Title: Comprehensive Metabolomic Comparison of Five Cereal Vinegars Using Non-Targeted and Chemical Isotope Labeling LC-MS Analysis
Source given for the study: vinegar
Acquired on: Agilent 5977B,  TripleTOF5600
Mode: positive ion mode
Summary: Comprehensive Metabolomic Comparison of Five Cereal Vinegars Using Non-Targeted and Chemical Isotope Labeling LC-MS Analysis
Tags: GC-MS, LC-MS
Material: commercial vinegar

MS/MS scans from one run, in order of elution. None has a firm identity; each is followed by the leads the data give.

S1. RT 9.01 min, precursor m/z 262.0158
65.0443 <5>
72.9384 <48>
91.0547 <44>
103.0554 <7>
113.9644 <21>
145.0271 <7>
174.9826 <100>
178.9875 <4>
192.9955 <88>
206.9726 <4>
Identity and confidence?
Likely metal adduct ion. Confidence 0.57.

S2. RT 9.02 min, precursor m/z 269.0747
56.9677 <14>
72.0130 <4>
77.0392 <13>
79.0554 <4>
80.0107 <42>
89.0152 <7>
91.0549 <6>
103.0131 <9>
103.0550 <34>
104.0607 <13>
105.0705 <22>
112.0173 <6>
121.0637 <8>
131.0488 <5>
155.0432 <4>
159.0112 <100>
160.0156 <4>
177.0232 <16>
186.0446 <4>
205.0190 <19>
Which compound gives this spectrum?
By mass alone: 105.0705 C8H9+, 103.0550 C8H7+, 91.0549 C7H7+, 77.0392 C6H5+.

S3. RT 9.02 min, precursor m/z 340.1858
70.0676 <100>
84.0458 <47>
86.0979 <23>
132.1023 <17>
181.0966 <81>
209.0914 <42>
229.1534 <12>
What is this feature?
The ion is C16H26N3O5+.

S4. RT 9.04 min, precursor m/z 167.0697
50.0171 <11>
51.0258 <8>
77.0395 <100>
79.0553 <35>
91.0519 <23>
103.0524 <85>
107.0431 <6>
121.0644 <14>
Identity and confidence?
Tentatively Tropic acid, O=C(O)C(CO)c1ccccc1 (C9H10O3, [M+H]+). Confidence 0.54.
Assigned peaks: 77.0395 C6H5+ loss of C3H6O3; 79.0553 C6H7+ loss of C3H4O3; 121.0644 C8H9O+ loss of CH2O2
Candidates for C9H10O3 [M+H]+, with the chance of each: Tropic acid, O=C(O)C(CO)c1ccccc1: 54%; 3-phenyllactic acid, O=C(O)C(O)Cc1ccccc1: 23%; O=C(O)CC(O)c1ccccc1: 7%; not listed: 16%

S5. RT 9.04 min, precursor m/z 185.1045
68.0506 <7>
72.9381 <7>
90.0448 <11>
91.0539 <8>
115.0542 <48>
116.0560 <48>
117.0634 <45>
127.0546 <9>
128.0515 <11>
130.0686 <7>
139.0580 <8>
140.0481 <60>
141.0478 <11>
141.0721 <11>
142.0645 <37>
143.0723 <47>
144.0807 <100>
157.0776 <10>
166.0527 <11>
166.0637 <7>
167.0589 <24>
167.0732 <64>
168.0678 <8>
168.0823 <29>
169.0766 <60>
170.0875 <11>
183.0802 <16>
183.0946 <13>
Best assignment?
Losses from the precursor: C2H7N to 140.0481. By mass alone: 91.0539 C7H7+, 68.0506 C4H6N+.

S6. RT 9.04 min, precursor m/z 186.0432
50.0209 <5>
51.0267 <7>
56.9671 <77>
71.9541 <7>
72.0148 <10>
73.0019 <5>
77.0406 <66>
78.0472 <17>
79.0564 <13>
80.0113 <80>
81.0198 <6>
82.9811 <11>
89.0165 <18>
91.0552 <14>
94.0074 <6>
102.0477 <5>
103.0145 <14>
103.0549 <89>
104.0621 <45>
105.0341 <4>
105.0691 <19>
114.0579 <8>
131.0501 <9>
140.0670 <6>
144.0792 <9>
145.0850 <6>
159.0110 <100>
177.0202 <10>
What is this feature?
Unknown.

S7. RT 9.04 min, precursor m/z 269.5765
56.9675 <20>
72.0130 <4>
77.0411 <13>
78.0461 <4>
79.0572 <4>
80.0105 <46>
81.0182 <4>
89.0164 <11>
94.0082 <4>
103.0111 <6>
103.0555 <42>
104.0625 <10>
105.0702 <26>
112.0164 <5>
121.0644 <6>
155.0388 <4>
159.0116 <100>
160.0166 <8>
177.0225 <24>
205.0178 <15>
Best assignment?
Unknown.

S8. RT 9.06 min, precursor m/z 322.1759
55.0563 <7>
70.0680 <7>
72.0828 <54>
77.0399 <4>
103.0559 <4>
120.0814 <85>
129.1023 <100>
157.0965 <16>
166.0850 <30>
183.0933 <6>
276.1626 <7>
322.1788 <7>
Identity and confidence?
Tentatively Phe-Gly-Val, CC(C)C(NC(=O)CNC(=O)C(N)Cc1ccccc1)C(=O)O or a related isomer (C16H23N3O4, [M+H]+). A better scan would help confirm this. Confidence 0.50.
Assigned peaks: 120.0814 C8H10N+; 129.1023 C6H13N2O+ loss of C10H11NO3; 157.0965 C7H13N2O2+ loss of C9H11NO2; 322.1788 C16H24N3O4+ precursor
Candidates for C16H23N3O4 [M+H]+, with the chance of each: Phe-Gly-Val, CC(C)C(NC(=O)CNC(=O)C(N)Cc1ccccc1)C(=O)O: 50%; not listed: 50%

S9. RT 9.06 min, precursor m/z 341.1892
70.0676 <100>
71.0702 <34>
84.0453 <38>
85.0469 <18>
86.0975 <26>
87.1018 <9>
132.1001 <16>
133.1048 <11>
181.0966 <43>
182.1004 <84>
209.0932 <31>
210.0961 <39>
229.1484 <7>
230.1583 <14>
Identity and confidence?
Tentative composition C16H26N3O5+. The selected precursor is its M+1 isotope peak.

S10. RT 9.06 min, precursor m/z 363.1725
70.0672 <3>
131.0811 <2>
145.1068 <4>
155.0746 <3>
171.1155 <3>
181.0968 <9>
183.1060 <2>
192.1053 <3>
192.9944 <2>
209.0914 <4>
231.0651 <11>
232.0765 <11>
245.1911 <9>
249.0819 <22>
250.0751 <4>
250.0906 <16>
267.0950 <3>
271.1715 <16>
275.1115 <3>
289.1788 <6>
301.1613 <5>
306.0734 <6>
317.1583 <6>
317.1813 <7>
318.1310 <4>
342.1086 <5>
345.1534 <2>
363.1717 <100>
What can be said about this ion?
Tentative composition C16H25N3NaO5+. The selected precursor is its M+1 isotope peak.

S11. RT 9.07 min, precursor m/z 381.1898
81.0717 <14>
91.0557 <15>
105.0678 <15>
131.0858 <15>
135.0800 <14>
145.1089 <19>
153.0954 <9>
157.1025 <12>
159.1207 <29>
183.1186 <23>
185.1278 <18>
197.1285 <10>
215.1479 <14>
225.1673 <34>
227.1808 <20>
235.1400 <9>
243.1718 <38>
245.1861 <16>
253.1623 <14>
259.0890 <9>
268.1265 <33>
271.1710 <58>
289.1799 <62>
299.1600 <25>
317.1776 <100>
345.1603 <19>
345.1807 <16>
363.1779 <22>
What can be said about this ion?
Likely formula C20H28O7 ([M+H]+, ion C20H29O7+).

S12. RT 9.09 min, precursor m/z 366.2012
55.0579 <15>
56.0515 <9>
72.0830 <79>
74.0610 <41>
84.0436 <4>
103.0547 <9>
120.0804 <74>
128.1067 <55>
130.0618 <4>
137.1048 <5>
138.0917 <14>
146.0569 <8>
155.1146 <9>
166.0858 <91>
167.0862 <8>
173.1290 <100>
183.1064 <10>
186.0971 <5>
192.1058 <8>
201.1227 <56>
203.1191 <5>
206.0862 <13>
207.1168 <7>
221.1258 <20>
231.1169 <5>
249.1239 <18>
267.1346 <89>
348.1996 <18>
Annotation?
Tentatively Val-Thr-Phe, CC(C)C(N)C(=O)NC(C(=O)NC(Cc1ccccc1)C(=O)O)C(C)O or a related isomer (C18H27N3O5, [M+H]+). Confidence 0.55.
Assigned peaks: 74.0610 C3H8NO+; 84.0436 C4H6NO+; 103.0547 C8H7+; 120.0804 C8H10N+; 128.1067 C7H14NO+; 130.0618 C4H8N3O2+; 138.0917 C8H12NO+; 146.0569 C4H8N3O3+; 166.0858 C9H12NO2+; 173.1290 C8H17N2O2+ loss of C10H11NO3; 201.1227 C9H17N2O3+ loss of C9H11NO2; 203.1191 C12H15N2O+ loss of C6H13NO4; 207.1168 C16H15+ loss of C2H13N3O5; 249.1239 C13H17N2O3+ loss of C5H11NO2; 267.1346 C13H19N2O4+ loss of C5H9NO
Candidates for C18H27N3O5 [M+H]+, with the chance of each: Val-Thr-Phe, CC(C)C(N)C(=O)NC(C(=O)NC(Cc1ccccc1)C(=O)O)C(C)O: 55%; Thr-Val-Phe, CC(C)C(NC(=O)C(N)C(C)O)C(=O)NC(Cc1ccccc1)C(=O)O: 7%; not listed: 38%

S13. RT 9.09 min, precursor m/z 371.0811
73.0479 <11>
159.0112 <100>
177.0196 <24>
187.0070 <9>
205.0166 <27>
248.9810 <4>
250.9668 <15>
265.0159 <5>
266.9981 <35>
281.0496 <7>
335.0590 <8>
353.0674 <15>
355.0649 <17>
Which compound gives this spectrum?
Likely iron adduct ion: FeC18H21NO4+. Confidence 0.54.

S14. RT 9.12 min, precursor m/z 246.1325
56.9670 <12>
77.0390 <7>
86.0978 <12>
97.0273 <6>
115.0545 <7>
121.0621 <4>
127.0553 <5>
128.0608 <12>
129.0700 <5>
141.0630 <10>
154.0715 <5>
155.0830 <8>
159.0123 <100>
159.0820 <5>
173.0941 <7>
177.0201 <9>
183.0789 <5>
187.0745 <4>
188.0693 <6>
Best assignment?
By mass alone: 129.0700 C10H9+, 115.0545 C9H7+, 77.0390 C6H5+.

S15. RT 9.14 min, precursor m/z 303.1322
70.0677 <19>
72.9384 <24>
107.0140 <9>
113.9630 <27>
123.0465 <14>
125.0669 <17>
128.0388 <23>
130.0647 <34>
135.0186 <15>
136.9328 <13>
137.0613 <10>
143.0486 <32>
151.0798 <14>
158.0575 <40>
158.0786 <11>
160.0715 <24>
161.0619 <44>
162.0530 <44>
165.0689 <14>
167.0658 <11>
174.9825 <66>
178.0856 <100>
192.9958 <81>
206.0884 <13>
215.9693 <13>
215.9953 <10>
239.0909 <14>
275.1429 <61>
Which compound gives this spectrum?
By mass alone: 130.0647 C9H8N+. Possible markers: 130.0647 (indole methylene).

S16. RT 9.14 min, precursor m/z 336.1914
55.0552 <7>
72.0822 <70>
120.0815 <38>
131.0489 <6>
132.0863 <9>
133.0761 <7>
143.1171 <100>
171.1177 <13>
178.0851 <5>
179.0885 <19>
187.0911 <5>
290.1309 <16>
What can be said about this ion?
Tentative composition C17H26N3O4+. This spectrum alone may not be enough to confirm it. Confidence 0.66.
Assigned peaks: 55.0552 C4H7+; 120.0815 C8H10N+; 131.0489 C9H7O+; 133.0761 C8H9N2+; 143.1171 C7H15N2O+ loss of C10H11NO3; 171.1177 C13H15+ loss of C4H11N3O4

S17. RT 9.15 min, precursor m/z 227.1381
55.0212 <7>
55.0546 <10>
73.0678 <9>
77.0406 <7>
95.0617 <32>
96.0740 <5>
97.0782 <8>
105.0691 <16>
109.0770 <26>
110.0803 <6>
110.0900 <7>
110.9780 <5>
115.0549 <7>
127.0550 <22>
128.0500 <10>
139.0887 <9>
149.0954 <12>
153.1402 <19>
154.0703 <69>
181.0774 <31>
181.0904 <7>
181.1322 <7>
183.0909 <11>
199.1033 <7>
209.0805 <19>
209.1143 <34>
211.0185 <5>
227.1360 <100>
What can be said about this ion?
By mass alone: 109.0770 C6H9N2+, 55.0546 C4H7+.

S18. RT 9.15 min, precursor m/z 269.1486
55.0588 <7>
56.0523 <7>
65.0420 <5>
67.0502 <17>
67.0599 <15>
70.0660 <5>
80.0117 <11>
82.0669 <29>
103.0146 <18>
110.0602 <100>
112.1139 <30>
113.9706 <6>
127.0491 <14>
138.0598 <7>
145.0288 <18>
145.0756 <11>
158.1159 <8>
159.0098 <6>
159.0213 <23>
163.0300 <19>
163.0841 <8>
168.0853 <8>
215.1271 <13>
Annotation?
Tentative composition C13H21N2O4+. Confidence 0.59.
Assigned peaks: 70.0660 C4H8N+ loss of C9H13NO4; 103.0146 C2H3N2O3+ loss of C11H18O; 110.0602 C6H8NO+ loss of C7H13NO3; 145.0288 C9H5O2+ loss of C4H16N2O2; 145.0756 C9H9N2+ loss of C4H12O4; 215.1271 C11H19O4+ loss of C2H2N2

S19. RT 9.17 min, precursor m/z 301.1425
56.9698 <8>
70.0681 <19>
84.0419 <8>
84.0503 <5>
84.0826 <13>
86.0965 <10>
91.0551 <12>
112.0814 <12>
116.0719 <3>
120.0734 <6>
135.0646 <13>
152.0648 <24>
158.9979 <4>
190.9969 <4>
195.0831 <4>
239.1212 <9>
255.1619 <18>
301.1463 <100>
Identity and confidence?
By mass alone: 116.0719 C5H10NO2+, 91.0551 C7H7+, 86.0965 C5H12N+. Possible markers: 91.0551 (benzyl or tropylium), 86.0965 (leucine or isoleucine immonium).
